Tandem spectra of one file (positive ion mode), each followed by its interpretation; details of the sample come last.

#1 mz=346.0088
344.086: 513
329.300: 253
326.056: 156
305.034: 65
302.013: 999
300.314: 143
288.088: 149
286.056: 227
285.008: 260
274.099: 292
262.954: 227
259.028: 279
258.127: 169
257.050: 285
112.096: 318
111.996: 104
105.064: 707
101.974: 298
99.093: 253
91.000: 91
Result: Small ions: 105.064 C3H9N2O2+, 99.093 C5H11N2+. Eluted at 7.4 min.

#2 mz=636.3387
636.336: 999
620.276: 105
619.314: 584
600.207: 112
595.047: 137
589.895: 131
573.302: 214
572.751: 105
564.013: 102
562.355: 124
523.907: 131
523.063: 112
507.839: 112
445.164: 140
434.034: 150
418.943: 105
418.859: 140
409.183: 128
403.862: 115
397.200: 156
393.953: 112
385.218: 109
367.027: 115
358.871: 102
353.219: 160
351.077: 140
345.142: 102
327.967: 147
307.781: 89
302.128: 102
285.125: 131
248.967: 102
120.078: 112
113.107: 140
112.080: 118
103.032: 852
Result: Neutral losses: NH3 to 619.314. Small ions: 113.107 C6H13N2+. Eluted at 7.5 min.

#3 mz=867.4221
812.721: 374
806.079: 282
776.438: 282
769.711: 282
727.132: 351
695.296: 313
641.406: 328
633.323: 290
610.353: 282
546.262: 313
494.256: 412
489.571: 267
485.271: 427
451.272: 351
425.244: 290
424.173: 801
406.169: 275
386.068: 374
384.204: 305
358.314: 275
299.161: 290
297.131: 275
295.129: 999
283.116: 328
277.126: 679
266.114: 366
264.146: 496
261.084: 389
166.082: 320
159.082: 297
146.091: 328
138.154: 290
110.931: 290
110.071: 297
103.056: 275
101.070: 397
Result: Small ions: 146.091 C5H12N3O2+, 101.070 C4H9N2O+. Eluted at 7.5 min.

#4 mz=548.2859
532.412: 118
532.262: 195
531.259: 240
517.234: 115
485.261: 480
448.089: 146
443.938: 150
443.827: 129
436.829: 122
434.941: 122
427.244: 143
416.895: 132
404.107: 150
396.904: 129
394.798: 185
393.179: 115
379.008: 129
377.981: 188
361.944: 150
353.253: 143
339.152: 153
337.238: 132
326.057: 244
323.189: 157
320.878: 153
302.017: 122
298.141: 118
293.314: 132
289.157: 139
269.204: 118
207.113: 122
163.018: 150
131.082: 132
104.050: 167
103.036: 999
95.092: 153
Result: Neutral losses: NH3 to 531.259. Small ions: 104.050 C7H6N+. Eluted at 7.7 min.

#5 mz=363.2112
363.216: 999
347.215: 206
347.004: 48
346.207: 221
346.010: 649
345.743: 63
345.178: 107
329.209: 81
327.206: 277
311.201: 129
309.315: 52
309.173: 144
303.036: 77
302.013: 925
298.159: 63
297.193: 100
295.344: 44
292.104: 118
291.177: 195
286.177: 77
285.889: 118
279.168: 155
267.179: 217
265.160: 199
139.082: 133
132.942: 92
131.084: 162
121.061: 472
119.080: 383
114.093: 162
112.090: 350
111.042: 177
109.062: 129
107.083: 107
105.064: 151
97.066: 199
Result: Ion formula probably C21H31O5+. This scan alone may not settle the call. Much of the strong signal is not assigned to this ion. Eluted at 7.8 min.

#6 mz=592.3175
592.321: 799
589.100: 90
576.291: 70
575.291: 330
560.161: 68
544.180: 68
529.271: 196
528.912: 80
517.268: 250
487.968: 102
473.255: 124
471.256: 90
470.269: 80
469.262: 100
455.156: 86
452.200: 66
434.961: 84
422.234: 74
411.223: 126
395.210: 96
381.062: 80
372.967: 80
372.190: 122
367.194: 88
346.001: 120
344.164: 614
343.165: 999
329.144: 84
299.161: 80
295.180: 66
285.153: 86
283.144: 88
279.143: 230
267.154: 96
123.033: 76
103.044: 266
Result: Ranked ion formulas (unconfirmed): C30H46N3O9+ (82% of fragment height). Neutral losses: NH3 to 575.291. Eluted at 7.9 min.

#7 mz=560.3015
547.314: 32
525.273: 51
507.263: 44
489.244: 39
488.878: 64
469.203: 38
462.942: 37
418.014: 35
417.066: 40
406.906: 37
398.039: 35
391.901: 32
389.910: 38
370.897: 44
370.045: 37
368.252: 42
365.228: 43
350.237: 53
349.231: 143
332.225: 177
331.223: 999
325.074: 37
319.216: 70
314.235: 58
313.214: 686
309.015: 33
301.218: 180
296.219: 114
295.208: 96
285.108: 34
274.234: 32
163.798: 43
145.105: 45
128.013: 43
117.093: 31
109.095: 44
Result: Ion formula probably C27H46NO11+. Confidence 0.54. Eluted at 8.0 min.
Annotated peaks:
m/z 525.273 C27H41O10+ (H2O + NH3 lost)
m/z 365.228 C21H33O5+ (C6H13NO6 lost)
m/z 331.223 C21H31O3+
m/z 314.235 C17H32NO4+
m/z 301.218 C20H29O2+
m/z 296.219 C17H30NO3+
m/z 295.208 C14H31O6+

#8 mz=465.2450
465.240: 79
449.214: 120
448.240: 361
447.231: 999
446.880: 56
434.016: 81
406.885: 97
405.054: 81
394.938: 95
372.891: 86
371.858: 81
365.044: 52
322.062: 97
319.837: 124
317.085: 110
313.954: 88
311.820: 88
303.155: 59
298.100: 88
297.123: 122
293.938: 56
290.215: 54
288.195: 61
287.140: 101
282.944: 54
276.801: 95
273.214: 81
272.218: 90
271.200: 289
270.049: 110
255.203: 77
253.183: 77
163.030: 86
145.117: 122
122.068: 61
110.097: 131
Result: Ranked ion formulas (unconfirmed): C27H31F2N4O+ (66% of fragment height); C24H34N4NaO4+ (62% of fragment height). The first would be C27H30F2N4O as [M+H]+. Under C27H31F2N4O+: peaks explained: 449.214 C26H27F2N4O+, 447.231 C27H29F2N4+, 298.100 C18H14F2NO+, 297.123 C22H17O+, 287.140 C21H19O+, 271.200 C15H25F2N2+, 270.049 C14H6F2N3O+, 110.097 C7H12N+. Eluted at 8.0 min.

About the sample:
Species: Homo sapiens
Mass spectrometer: micrOTOF-Q II
Study design: Hospitalized patients with moderate or severe COVID-19 were enrolled in a randomized trial of chloroquine plus placebo versus chloroquine plus colchicine. Blood samples were profiled by LC-MS metabolomics to describe the clinical profile and systemic inflammation.
Method: reverse phase C18, ESI positive, micrOTOF-Q II
Material: blood
Clinical group: COVID-19 (SARS-CoV-2), hospitalized
Extract: acetonitrile-methanol (1:1)
Study: Randomized clinical trial for the treatment of moderate to severe cases of the disease caused by the new coronavirus-2019 with chloroquine and placebo versus chloroquine and colchicine
